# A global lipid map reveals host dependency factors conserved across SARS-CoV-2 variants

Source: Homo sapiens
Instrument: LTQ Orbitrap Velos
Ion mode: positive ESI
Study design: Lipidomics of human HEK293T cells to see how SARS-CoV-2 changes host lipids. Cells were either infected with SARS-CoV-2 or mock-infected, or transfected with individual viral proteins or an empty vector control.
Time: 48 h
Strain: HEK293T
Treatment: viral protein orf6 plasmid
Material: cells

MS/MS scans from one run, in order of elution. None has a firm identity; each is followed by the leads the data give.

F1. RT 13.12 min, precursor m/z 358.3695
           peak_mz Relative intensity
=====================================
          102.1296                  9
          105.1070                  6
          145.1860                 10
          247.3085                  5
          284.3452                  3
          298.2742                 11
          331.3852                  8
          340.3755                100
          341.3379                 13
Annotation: Best ion formula, uncertain: C22H48NO2+. Some main peaks are unassigned, so the spectrum may be mixed.

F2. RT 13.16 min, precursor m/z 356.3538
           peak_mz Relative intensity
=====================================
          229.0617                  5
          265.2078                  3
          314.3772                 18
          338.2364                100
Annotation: Ion formula C22H46NO2+; adduct and structure open. Some main peaks are unassigned, so the spectrum may be mixed.

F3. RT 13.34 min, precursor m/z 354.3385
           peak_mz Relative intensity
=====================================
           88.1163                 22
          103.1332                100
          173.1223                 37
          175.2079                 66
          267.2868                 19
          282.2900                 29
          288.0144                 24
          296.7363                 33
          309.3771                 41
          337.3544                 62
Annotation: Ion formula C22H44NO2+; adduct and structure open. This scan alone may not settle the call. Some main peaks are unassigned, so the spectrum may be mixed.

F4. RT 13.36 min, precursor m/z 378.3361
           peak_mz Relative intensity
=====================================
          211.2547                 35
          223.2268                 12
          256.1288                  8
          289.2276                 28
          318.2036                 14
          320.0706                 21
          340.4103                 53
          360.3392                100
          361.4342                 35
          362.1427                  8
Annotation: Best ion formula, uncertain: C22H45NNaO2+. This ion alone may not settle the call. Some main peaks are unassigned, so the spectrum may be mixed.

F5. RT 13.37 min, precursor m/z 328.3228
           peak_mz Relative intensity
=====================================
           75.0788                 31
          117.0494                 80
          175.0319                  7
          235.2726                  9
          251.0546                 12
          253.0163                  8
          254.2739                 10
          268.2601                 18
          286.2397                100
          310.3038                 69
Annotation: Best ion formula, uncertain: C20H42NO2+. This scan alone may not settle the call. Some main peaks are unassigned, so the spectrum may be mixed.

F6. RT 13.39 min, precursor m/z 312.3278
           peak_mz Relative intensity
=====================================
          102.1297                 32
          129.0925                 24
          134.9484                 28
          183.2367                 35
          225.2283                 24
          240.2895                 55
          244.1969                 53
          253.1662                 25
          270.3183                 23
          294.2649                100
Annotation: Best ion formula, uncertain: C20H42NO+. This scan alone may not settle the call. Some main peaks are unassigned, so the spectrum may be mixed.

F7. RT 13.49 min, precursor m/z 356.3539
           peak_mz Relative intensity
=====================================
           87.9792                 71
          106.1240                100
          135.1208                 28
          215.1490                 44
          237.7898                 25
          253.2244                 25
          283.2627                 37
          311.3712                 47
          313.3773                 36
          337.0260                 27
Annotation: Best ion formula, uncertain: C22H46NO2+. Some main peaks are unassigned, so the spectrum may be mixed.

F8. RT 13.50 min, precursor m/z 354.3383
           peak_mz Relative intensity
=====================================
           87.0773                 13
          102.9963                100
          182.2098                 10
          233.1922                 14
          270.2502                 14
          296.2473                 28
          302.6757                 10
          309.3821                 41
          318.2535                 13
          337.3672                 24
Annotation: Best ion formula, uncertain: C22H44NO2+. This scan alone may not settle the call. Some main peaks are unassigned, so the spectrum may be mixed.

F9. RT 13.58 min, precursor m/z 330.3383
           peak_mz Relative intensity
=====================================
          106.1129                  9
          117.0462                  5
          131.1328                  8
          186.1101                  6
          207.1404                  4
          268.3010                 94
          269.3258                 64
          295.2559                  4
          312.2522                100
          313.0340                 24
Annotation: Best ion formula, uncertain: C20H44NO2+. Some main peaks are unassigned, so the spectrum may be mixed.

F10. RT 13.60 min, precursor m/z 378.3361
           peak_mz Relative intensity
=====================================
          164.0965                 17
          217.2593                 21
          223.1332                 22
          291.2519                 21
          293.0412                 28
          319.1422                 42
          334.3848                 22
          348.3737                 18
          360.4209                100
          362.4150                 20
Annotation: Ion formula C22H45NNaO2+; adduct and structure open. This ion alone may not settle the call. Some main peaks are unassigned, so the spectrum may be mixed.

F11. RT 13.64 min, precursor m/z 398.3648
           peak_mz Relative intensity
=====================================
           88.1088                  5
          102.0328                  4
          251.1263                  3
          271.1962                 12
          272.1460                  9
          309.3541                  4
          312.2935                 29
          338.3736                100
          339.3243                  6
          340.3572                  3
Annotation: Ion formula C24H48NO3+; adduct and structure open. This scan alone may not settle the call. Some main peaks are unassigned, so the spectrum may be mixed.

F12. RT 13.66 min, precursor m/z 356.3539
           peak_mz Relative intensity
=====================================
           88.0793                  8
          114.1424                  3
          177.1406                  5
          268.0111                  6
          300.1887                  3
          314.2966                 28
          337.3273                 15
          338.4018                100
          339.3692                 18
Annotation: Ion formula C22H46NO2+; adduct and structure open. Some main peaks are unassigned, so the spectrum may be mixed.

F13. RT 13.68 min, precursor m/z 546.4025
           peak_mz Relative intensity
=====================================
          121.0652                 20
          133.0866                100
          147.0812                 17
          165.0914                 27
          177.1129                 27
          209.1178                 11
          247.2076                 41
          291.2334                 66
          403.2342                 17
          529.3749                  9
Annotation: [M+NH4]+ of C29H52O8; a weak lead is CCCCCCCCCc1ccc(OCCOCCOCCOCCOCCOCCOCCO)cc1 or something close to it.
Candidates for C29H52O8 [M+NH4]+, with the chance of each: CCCCCCCCCc1ccc(OCCOCCOCCOCCOCCOCCOCCO)cc1: 0.21; CCCCCCC(C)(C)c1ccc(OCCOCCOCCOCCOCCOCCOCCO)cc1: 0.17; other: 0.62
Peak assignments: 121.0652 = C8H9O+; 147.0812 = C10H11O+; 165.0914 = C10H13O2+; 209.1178 = C12H17O3+; 247.2076 = C17H27O+; 291.2334 = C19H31O2+; 403.2342 = C20H35O8+; 529.3749 = C29H53O8+ loss of NH3

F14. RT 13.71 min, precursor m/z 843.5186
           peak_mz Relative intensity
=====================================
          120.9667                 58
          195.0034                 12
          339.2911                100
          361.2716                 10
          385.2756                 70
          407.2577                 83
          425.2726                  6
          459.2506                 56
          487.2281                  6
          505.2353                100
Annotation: Best ion formula, uncertain: C46H77NaO10P+.
Peak assignments: 195.0034 = C3H9NaO6P+; 339.2911 = C21H39O3+; 385.2756 = C25H37O3+; 459.2506 = C21H41NaO7P+; 487.2281 = C27H36O6P+; 505.2353 = C25H39NaO7P+

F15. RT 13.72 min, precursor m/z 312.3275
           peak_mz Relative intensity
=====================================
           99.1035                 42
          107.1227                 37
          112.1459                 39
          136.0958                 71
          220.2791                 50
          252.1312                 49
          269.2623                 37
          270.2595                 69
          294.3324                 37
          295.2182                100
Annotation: Best ion formula, uncertain: C20H42NO+. Some main peaks are unassigned, so the spectrum may be mixed.

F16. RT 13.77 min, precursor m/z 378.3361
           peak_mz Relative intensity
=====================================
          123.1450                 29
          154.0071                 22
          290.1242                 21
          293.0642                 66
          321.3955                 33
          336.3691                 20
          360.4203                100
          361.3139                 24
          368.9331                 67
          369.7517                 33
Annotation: Best ion formula, uncertain: C22H45NNaO2+. This ion alone may not settle the call. Some main peaks are unassigned, so the spectrum may be mixed.

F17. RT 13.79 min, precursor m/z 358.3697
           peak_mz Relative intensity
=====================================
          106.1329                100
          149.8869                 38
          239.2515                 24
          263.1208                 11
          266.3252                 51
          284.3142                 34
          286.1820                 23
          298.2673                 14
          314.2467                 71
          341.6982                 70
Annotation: Best ion formula, uncertain: C22H48NO2+. Some main peaks are unassigned, so the spectrum may be mixed.

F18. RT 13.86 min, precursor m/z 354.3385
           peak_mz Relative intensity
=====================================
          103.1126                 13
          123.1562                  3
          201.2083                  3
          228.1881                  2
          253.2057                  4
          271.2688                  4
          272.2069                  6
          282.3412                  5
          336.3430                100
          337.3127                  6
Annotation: Best ion formula, uncertain: C22H44NO2+. This scan alone may not settle the call. Some main peaks are unassigned, so the spectrum may be mixed.

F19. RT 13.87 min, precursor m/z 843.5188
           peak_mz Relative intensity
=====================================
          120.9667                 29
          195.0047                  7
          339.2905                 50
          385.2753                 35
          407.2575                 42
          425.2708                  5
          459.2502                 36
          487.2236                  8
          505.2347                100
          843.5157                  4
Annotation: Best ion formula, uncertain: C46H77NaO10P+.
Peak assignments: 195.0047 = C3H9NaO6P+; 339.2905 = C21H39O3+; 385.2753 = C25H37O3+; 425.2708 = C27H37O4+; 459.2502 = C21H41NaO7P+; 487.2236 = C25H37NaO6P+; 505.2347 = C25H39NaO7P+; 843.5157 = C46H77NaO10P+ (precursor)

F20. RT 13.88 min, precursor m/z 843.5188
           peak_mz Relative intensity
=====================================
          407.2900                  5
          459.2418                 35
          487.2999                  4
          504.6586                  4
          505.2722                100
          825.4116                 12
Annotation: Best ion formula, uncertain: C46H77NaO10P+.

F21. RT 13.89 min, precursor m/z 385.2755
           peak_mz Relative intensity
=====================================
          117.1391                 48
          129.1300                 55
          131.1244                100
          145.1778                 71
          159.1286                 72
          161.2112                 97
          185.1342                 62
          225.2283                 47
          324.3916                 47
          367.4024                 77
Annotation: Best ion formula, uncertain: C25H37O3+. Some main peaks are unassigned, so the spectrum may be mixed.

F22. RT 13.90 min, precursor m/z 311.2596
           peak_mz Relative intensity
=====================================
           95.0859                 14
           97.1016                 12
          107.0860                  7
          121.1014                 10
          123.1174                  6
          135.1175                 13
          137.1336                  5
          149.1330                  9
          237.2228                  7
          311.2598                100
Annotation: Ion formula C19H35O3+; adduct and structure open.
Peak assignments: 95.0859 = C7H11+; 97.1016 = C7H13+; 107.0860 = C8H11+; 121.1014 = C9H13+; 123.1174 = C9H15+; 135.1175 = C10H15+; 137.1336 = C10H17+; 149.1330 = C11H17+; 237.2228 = C16H29O+ loss of C3H6O2; 311.2598 = C19H35O3+ (precursor)

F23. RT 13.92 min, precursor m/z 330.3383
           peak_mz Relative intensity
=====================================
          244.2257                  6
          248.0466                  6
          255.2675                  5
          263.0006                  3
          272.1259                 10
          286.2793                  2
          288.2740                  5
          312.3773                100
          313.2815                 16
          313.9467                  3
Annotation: Best ion formula, uncertain: C20H44NO2+. Some main peaks are unassigned, so the spectrum may be mixed.

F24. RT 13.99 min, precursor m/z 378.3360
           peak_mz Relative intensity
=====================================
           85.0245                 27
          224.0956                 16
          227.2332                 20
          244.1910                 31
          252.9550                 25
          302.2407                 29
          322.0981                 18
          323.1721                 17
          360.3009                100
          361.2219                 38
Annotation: Best ion formula, uncertain: C22H45NNaO2+. This ion alone may not settle the call. Some main peaks are unassigned, so the spectrum may be mixed.

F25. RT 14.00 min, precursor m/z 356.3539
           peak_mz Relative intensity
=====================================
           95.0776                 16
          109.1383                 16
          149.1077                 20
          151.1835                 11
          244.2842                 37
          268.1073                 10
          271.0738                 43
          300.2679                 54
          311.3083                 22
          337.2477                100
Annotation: Best ion formula, uncertain: C22H46NO2+. Some main peaks are unassigned, so the spectrum may be mixed.

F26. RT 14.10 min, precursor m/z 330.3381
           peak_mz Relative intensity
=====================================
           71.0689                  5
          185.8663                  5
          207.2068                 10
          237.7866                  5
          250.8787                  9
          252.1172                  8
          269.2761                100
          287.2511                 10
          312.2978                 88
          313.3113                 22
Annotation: Ion formula C20H44NO2+; adduct and structure open. Some main peaks are unassigned, so the spectrum may be mixed.

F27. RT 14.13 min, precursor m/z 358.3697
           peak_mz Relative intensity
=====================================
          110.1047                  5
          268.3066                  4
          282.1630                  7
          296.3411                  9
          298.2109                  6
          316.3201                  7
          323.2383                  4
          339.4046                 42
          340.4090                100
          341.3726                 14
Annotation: Best ion formula, uncertain: C22H48NO2+. Some main peaks are unassigned, so the spectrum may be mixed.

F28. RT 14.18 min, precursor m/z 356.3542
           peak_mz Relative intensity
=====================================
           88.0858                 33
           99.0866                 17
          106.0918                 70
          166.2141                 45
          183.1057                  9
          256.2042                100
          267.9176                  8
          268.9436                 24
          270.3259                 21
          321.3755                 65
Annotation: Best ion formula, uncertain: C22H46NO2+. Some main peaks are unassigned, so the spectrum may be mixed.

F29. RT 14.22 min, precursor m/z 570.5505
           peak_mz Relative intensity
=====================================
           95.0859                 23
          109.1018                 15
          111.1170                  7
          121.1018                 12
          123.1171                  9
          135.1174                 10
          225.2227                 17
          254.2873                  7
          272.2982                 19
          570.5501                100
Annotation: By mass alone: 135.1174 C10H15+, 123.1171 C9H15+, 121.1018 C9H13+, 111.1170 C8H15+, 109.1018 C8H13+, 95.0859 C7H11+. Formula: undetermined. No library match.

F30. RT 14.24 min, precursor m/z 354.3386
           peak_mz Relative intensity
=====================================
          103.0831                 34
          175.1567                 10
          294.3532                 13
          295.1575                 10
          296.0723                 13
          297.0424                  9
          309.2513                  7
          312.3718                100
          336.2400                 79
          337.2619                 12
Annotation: Best ion formula, uncertain: C22H44NO2+. This scan alone may not settle the call. Some main peaks are unassigned, so the spectrum may be mixed.
